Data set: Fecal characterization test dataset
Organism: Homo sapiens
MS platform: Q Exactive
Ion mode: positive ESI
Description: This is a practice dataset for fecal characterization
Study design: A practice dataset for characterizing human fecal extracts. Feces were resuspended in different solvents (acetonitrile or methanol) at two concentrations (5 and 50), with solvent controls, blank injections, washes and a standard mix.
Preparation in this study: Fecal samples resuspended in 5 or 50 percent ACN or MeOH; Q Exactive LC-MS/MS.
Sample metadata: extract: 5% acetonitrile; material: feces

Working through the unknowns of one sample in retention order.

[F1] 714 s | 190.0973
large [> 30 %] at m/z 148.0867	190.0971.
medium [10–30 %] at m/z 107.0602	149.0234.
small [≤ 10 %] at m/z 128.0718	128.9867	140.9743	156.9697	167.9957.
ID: Ion formula C10H12N3O+; adduct and structure open. A better scan would help confirm this.

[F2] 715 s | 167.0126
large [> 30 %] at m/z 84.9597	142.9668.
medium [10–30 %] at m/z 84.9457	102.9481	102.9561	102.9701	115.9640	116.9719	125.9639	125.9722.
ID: Reads as inorganic or metal-containing ion.

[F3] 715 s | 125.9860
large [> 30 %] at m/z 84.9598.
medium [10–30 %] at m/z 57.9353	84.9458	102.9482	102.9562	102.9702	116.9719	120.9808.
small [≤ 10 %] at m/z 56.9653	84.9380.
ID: Reads as inorganic or metal-containing ion.

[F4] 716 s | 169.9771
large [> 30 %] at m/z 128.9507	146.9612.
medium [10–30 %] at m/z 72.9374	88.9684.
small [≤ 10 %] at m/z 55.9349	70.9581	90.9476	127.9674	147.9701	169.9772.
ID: Reads as inorganic or metal-containing ion.

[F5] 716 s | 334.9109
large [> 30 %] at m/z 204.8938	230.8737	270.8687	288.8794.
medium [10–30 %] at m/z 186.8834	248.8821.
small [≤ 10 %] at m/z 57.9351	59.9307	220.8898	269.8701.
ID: Reads as inorganic or metal-containing ion.

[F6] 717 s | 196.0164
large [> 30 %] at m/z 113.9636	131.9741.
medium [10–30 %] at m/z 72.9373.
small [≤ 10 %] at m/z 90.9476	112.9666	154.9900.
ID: Reads as inorganic or metal-containing ion.

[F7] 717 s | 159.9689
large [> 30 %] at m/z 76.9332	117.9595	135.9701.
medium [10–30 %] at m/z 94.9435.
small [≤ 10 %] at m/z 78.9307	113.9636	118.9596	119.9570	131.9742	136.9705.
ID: Reads as inorganic or metal-containing ion.

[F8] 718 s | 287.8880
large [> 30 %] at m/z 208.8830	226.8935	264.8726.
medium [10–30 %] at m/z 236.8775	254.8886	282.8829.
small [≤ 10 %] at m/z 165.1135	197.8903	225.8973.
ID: Reads as inorganic or metal-containing ion.

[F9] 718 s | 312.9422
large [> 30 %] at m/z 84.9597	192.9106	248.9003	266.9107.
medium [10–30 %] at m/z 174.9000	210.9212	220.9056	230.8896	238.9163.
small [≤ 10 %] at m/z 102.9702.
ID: Reads as inorganic or metal-containing ion.

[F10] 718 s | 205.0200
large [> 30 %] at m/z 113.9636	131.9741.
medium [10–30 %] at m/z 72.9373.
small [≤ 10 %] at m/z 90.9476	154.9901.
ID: Reads as inorganic or metal-containing ion.

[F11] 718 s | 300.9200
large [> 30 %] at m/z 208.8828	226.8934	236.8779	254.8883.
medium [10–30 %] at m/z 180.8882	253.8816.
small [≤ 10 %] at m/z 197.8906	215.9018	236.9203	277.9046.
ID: Reads as inorganic or metal-containing ion.

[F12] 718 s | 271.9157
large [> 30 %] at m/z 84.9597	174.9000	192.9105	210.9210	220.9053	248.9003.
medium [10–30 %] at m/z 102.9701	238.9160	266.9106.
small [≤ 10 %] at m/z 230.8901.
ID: Reads as inorganic or metal-containing ion.

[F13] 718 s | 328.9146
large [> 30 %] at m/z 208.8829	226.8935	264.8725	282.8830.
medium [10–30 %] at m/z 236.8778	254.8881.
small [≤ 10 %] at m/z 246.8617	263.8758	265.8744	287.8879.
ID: Reads as inorganic or metal-containing ion.

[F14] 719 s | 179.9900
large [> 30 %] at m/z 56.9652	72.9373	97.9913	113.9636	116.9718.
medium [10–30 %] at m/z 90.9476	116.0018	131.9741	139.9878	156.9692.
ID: Reads as inorganic or metal-containing ion.

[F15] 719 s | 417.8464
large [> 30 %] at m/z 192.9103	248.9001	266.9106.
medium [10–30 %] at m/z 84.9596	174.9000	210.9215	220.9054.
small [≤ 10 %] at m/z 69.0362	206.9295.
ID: Reads as inorganic or metal-containing ion.

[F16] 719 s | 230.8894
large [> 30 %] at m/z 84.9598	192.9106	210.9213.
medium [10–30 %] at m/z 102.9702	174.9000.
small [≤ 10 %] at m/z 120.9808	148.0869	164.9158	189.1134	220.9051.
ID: Reads as inorganic or metal-containing ion.

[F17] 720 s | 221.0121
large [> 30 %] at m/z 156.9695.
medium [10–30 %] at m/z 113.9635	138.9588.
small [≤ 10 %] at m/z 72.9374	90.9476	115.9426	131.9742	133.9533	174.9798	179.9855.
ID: Reads as inorganic or metal-containing ion.

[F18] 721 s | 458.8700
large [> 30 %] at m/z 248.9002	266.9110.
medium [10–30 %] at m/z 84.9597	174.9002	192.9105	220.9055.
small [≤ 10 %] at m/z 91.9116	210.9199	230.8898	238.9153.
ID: Reads as inorganic or metal-containing ion.

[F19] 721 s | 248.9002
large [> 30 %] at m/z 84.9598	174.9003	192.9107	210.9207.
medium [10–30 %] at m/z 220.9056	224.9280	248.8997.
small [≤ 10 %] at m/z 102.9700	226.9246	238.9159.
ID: Reads as inorganic or metal-containing ion.

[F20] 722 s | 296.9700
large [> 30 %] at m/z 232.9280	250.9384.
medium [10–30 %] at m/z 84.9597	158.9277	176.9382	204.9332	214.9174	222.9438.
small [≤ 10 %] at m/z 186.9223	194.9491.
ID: Reads as inorganic or metal-containing ion.

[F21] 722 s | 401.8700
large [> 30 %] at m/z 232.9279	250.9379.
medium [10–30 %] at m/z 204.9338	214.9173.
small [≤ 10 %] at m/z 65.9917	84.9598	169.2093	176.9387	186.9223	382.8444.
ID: Reads as inorganic or metal-containing ion.

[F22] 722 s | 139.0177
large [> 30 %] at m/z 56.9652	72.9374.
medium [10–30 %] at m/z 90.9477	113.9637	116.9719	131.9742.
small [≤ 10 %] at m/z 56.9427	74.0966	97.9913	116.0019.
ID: Reads as inorganic or metal-containing ion.

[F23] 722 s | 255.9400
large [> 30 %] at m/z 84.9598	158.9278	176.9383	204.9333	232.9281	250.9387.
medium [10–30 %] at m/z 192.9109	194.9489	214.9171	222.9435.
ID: Reads as inorganic or metal-containing ion.

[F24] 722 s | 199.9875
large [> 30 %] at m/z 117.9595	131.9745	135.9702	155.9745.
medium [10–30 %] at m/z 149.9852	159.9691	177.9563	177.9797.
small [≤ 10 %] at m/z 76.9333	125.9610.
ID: Reads as inorganic or metal-containing ion.

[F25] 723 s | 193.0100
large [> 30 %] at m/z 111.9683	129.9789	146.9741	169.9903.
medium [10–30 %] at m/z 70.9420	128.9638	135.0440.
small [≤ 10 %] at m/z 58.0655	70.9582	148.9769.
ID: Reads as inorganic or metal-containing ion.

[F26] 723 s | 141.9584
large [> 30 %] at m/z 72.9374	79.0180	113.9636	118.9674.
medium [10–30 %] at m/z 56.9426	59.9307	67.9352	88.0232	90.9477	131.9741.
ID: Reads as inorganic or metal-containing ion.

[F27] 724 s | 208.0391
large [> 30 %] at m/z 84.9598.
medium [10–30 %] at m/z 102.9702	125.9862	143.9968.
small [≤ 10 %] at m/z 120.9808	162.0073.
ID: Probably not a sample metabolite as such: calcium adduct ion, CaC7H10N3O2+.

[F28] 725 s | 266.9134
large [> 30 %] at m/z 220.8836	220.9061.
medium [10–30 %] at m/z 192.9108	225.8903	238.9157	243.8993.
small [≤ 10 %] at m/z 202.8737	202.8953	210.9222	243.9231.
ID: Reads as inorganic or metal-containing ion.

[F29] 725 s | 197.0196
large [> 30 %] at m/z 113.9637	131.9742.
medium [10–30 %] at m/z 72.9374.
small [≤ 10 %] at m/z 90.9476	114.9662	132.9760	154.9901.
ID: Reads as inorganic or metal-containing ion.

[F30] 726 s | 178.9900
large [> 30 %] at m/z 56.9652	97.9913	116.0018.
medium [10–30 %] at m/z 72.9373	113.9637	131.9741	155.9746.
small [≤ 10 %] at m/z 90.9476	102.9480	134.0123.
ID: Reads as inorganic or metal-containing ion.
